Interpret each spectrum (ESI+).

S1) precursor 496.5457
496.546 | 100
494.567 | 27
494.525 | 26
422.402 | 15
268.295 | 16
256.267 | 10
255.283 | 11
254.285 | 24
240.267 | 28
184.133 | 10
Best ion formula, uncertain: C33H70NO+. Retention time: 10.5 min.

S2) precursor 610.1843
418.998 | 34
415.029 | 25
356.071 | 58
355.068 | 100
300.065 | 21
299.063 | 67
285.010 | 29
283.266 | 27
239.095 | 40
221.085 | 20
Likely siloxane background ion. This scan alone may not settle the call. Confidence 0.93. Retention time: 10.9 min.

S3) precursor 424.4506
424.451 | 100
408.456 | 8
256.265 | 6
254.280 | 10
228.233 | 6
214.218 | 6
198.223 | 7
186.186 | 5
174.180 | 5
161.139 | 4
Best ion formula, uncertain: C28H58NO+. This scan alone may not settle the call. Retention time: 10.9 min.

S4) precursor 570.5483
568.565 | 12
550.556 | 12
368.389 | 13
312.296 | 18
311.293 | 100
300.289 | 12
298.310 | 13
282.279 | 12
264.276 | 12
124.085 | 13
Candidate ion formulas, none certain: C35H72NO4+ 0.20. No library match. Retention time: 10.9 min.

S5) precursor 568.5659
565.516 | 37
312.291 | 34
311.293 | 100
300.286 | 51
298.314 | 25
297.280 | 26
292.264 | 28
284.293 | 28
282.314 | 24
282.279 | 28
Best ion formula, uncertain: C36H74NO3+. Some main peaks are unassigned, so the spectrum may be mixed. Retention time: 11.3 min.

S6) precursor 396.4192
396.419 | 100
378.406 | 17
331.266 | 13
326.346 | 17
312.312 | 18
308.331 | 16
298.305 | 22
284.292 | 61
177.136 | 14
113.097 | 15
Best ion formula, uncertain: C26H54NO+. Retention time: 11.3 min.

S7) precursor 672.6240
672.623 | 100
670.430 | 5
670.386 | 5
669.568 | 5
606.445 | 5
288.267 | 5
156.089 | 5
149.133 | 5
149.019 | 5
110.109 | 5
Best ion formula, uncertain: C42H83NNaO3+. Another ion of the same compound would help confirm this. Retention time: 11.3 min.

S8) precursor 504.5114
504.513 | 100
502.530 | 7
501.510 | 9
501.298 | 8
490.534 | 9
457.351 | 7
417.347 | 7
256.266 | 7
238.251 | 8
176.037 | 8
Best ion formula, uncertain: C32H67NNaO+. Another ion of the same compound would help confirm this. Retention time: 11.3 min.

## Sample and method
Study organism: Pseudomonas aeruginosa group
MS platform: maXis
Study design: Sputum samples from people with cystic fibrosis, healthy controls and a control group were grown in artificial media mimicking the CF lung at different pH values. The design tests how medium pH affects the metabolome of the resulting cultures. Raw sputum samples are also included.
Sample metadata: material: sputum culture in artificial CF medium; setting: pH 5; health: cystic fibrosis
Title: WinCF pH Experiments
